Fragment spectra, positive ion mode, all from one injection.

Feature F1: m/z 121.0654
77.038 = 108
79.076 = 13
82.012 = 13
84.959 = 19
88.021 = 17
91.054 = 113 (C7H7+ (CH2O lost))
92.056 = 13
93.070 = 162 (C7H9+ (CO lost))
94.076 = 23
102.044 = 20
103.002 = 15
103.019 = 24
103.055 = 210 (C8H7+ (H2O lost))
104.059 = 20
105.044 = 14
105.072 = 14
113.966 = 17
121.065 = 999 (C8H9O+ precursor)
Annotation: The ion is C8H9O+. This scan alone may not settle the call. Confidence 0.98. Retention time: 32 s.

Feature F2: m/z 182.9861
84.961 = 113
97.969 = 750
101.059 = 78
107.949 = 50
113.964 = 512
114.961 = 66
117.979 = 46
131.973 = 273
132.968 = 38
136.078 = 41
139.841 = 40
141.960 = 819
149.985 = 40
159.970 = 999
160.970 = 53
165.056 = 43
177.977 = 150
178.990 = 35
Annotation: Reads as inorganic or metal-containing ion. Confidence 0.80. Retention time: 38 s.

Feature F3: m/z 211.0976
77.038 = 58 (C6H5+ phenyl)
80.992 = 79
90.901 = 41
99.858 = 48
105.035 = 462 (C7H5O+ benzoyl)
106.034 = 46
114.077 = 37
144.964 = 59
149.061 = 999 (C9H9O2+ (C2H6O2 lost))
150.064 = 140
150.915 = 41
151.061 = 84
154.986 = 45
156.984 = 57
171.021 = 49
183.150 = 46
194.119 = 40
194.971 = 50
Annotation: Likely 2-(2-Hydroxyethoxy)ethyl benzoate, O=C(OCCOCCO)c1ccccc1 (C11H14O4, [M+H]+). Likely class: Benzene and substituted derivatives. This scan alone may not settle the call. Confidence 0.77. Retention time: 39 s.
Ranked candidates for C11H14O4 [M+H]+: 77% 2-(2-Hydroxyethoxy)ethyl benzoate, O=C(OCCOCCO)c1ccccc1 | 23% none of these

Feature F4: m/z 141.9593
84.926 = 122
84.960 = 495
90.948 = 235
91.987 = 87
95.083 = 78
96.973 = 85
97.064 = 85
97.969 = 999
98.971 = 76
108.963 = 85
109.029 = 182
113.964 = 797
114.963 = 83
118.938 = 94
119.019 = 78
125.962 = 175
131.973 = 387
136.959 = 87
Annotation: Reads as inorganic or metal-containing ion. Confidence 0.80. Retention time: 40 s.

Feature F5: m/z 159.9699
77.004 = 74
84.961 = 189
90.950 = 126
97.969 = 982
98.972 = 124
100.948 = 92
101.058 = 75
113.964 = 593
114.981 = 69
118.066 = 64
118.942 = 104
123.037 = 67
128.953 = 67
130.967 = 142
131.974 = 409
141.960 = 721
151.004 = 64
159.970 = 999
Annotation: Reads as inorganic or metal-containing ion. Confidence 0.80. Retention time: 40 s.

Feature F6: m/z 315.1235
77.036 = 59
95.052 = 47
95.087 = 48 (C7H11+)
105.034 = 301 (C7H5O+)
136.931 = 55
137.060 = 72 (C8H9O2+ (C10H10O3 lost))
140.076 = 51
149.060 = 999 (C9H9O2+ (C9H10O3 lost))
150.064 = 135
154.914 = 45
160.919 = 47
183.143 = 47
201.063 = 44
229.014 = 40
233.082 = 41 (C13H13O4+ (C5H6O lost))
263.087 = 41
263.169 = 46
278.094 = 65
Annotation: Tentatively Diethylene glycol dibenzoate, O=C(OCCOCCOC(=O)c1ccccc1)c1ccccc1 (C18H18O5, [M+H]+). This scan alone may not settle the call. Confidence 0.56. Retention time: 42 s.
Ranked candidates for C18H18O5 [M+H]+: 56% Diethylene glycol dibenzoate, O=C(OCCOCCOC(=O)c1ccccc1)c1ccccc1 | 6% 2,2'-[Oxybis(2,1-ethanediyloxy)]dibenzaldehyde, O=Cc1ccccc1OCCOCCOc1ccccc1C=O | 38% none of these

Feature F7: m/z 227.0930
85.102 = 88
96.088 = 76
105.034 = 456 (C7H5O+ (C4H10O4 lost))
106.037 = 125
119.918 = 86
127.977 = 101
137.099 = 101
148.028 = 74
148.953 = 78
149.060 = 999 (C9H9O2+ (C2H6O3 lost))
159.973 = 78
164.992 = 78
166.067 = 80
167.070 = 446 (C9H11O3+ (C2H4O2 lost))
177.979 = 117
191.150 = 99
209.086 = 82
211.097 = 321
Annotation: Ion formula probably C11H15O5+. Confidence 0.83. Retention time: 48 s.

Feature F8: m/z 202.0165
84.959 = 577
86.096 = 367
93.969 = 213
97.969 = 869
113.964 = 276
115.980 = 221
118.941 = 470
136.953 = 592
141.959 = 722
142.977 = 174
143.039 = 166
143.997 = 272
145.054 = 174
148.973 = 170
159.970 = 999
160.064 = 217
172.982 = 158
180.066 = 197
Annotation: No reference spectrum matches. Formula: undetermined. Precursor loses C3H6 to 159.970. Retention time: 49 s.

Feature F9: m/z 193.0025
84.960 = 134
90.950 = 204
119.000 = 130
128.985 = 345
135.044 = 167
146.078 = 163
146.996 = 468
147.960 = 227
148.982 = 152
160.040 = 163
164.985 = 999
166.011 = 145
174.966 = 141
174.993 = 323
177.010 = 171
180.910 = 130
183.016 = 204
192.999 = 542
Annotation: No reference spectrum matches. Formula: undetermined. Precursor loses H2O to 174.993, CH2O2 to 146.996. Retention time: 49 s.

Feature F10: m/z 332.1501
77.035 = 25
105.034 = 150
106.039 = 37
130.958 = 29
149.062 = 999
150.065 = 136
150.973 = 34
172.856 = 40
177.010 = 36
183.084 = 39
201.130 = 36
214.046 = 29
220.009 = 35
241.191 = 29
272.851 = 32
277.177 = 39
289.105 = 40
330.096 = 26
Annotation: Ion formula probably C18H22NO5+. This scan alone may not settle the call. Some main peaks are unassigned, so the spectrum may be mixed. Retention time: 52 s.

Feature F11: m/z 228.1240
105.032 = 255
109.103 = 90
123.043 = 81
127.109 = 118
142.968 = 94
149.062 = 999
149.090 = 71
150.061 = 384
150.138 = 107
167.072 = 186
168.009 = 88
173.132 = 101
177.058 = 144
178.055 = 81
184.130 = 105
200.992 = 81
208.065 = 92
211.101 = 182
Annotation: Ion formula probably C11H18NO4+. Some main peaks are unassigned, so the spectrum may be mixed. Retention time: 55 s.

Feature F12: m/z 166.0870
80.057 = 20
84.960 = 157
88.085 = 22
103.980 = 23
105.036 = 23
107.047 = 25
120.082 = 999 (C8H10N+ phenylalanine immonium)
121.082 = 88
133.036 = 20
143.995 = 23
150.056 = 26
166.086 = 195 (C9H12NO2+ precursor)
Annotation: [M+H]+ of C9H11NO2: Phenylalanine, NC(Cc1ccccc1)C(=O)O. Likely class: Carboxylic acids and derivatives. This scan alone may not settle the call. Confidence 0.92. Retention time: 56 s.
Ranked candidates for C9H11NO2 [M+H]+: 92% Phenylalanine, NC(Cc1ccccc1)C(=O)O | 8% none of these

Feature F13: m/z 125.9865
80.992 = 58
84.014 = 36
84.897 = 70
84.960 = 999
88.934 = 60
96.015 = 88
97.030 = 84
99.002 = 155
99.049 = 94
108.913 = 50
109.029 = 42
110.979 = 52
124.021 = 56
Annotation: Reads as inorganic or metal-containing ion. Confidence 0.80. Retention time: 58 s.

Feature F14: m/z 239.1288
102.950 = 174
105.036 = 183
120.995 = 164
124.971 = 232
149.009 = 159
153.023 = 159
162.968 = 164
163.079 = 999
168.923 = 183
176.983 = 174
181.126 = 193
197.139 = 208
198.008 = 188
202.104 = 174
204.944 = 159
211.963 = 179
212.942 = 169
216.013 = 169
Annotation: The ion is C13H19O4+. This scan alone may not settle the call. Some main peaks are unassigned, so the spectrum may be mixed. Retention time: 59 s.

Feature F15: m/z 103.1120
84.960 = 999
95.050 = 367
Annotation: The ion is C6H15O+. Retention time: 60 s.

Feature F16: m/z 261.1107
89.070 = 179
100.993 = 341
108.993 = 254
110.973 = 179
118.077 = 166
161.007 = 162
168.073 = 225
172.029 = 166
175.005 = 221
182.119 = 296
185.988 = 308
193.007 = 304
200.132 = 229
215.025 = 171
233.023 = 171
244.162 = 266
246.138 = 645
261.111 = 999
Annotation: Ion formula probably C13H18NaO4+. This ion alone may not settle the call. Some main peaks are unassigned, so the spectrum may be mixed. Retention time: 61 s.

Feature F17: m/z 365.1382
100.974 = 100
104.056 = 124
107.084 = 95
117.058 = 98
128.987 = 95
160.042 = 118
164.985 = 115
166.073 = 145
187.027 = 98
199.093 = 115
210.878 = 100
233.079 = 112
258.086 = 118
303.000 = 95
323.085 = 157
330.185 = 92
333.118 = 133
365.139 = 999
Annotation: The ion is C20H22NaO5+. This ion alone may not settle the call. Retention time: 64 s.

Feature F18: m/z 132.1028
77.036 = 32
84.960 = 167
86.096 = 999 (C5H12N+ (CH2O2 lost))
87.096 = 32
93.020 = 22
95.048 = 45
103.053 = 113
105.021 = 25
113.056 = 43
113.967 = 40
115.067 = 30
129.012 = 27
129.032 = 26
132.103 = 371 (C6H14NO2+ precursor)
Annotation: [M+H]+ of C6H13NO2; a weak lead is Leucine, CC(C)CC(N)C(=O)O or something close to it. Likely class: Carboxylic acids and derivatives. This scan alone may not settle the call. Confidence 0.56. Retention time: 65 s.
Ranked candidates for C6H13NO2 [M+H]+: 56% Leucine, CC(C)CC(N)C(=O)O | 5% Isoleucine, CCC(C)C(N)C(=O)O | 39% none of these

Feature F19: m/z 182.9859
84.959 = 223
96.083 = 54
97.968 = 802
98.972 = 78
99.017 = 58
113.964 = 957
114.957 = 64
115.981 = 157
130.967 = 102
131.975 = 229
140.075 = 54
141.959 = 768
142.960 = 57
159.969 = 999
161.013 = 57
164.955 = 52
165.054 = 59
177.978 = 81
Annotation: Reads as inorganic or metal-containing ion. Confidence 0.80. Retention time: 67 s.

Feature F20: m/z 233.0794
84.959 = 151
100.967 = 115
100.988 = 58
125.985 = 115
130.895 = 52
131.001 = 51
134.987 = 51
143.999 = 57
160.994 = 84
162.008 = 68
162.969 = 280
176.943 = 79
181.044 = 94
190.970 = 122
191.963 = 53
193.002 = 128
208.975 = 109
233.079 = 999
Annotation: Ion formula probably C11H14NaO4+. This ion alone may not settle the call. Some main peaks are unassigned, so the spectrum may be mixed. Retention time: 72 s.

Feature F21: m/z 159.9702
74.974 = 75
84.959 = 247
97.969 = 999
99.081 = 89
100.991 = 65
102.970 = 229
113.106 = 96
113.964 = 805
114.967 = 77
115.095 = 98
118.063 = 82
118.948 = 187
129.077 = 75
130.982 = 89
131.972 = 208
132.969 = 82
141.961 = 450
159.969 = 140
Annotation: Reads as inorganic or metal-containing ion. Confidence 0.80. Retention time: 72 s.

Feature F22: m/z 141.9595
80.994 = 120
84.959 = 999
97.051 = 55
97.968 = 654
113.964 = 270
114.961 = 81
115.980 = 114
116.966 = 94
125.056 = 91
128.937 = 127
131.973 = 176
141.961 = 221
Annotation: Reads as inorganic or metal-containing ion. Confidence 0.80. Retention time: 76 s.

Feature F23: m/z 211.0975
77.038 = 28
84.958 = 61
98.063 = 34
105.034 = 226 (C7H5O+ benzoyl)
106.037 = 84
133.971 = 35
134.108 = 29
149.061 = 999 (C9H9O2+ (C2H6O2 lost))
150.064 = 124
157.036 = 38
164.030 = 44
166.060 = 29
167.073 = 28
168.950 = 25
168.997 = 25
174.991 = 59
184.152 = 28
201.012 = 25
Annotation: Likely 2-(2-Hydroxyethoxy)ethyl benzoate, O=C(OCCOCCO)c1ccccc1 (C11H14O4, [M+H]+). Likely class: Benzene and substituted derivatives. This scan alone may not settle the call. Confidence 0.77. Retention time: 77 s.
Ranked candidates for C11H14O4 [M+H]+: 77% 2-(2-Hydroxyethoxy)ethyl benzoate, O=C(OCCOCCO)c1ccccc1 | 23% none of these

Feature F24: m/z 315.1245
79.037 = 26
102.089 = 29
105.033 = 160 (C7H5O+)
120.080 = 30
123.062 = 33
126.982 = 25
137.044 = 27
141.087 = 41
149.061 = 999 (C9H9O2+ (C9H10O3 lost))
150.062 = 114
183.073 = 37
198.131 = 31
219.011 = 37
229.082 = 25
269.138 = 32
287.089 = 29
295.191 = 31
313.213 = 40
Annotation: [M+H]+ of C18H18O5; a weak lead is Diethylene glycol dibenzoate, O=C(OCCOCCOC(=O)c1ccccc1)c1ccccc1 or something close to it. This scan alone may not settle the call. Confidence 0.69. Retention time: 80 s.
Ranked candidates for C18H18O5 [M+H]+: 40% Diethylene glycol dibenzoate, O=C(OCCOCCOC(=O)c1ccccc1)c1ccccc1 | 60% none of these

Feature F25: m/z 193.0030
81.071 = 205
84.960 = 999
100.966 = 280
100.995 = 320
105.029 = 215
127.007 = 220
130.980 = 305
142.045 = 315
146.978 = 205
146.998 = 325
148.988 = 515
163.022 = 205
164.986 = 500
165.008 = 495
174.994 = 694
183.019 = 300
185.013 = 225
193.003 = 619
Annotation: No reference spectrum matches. Formula: undetermined. Precursor loses H2O to 174.994, CO to 165.008, CH2O2 to 146.998. Retention time: 81 s.

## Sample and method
Species: Homo sapiens
Acquired on: maXis
Sample: material: stool; recent antibiotic use: Never; clinical group: rotavirus vaccine responder; extract: ethanol extraction
Study: CMI - UVA Fecal Metabolomics 10.11.2018
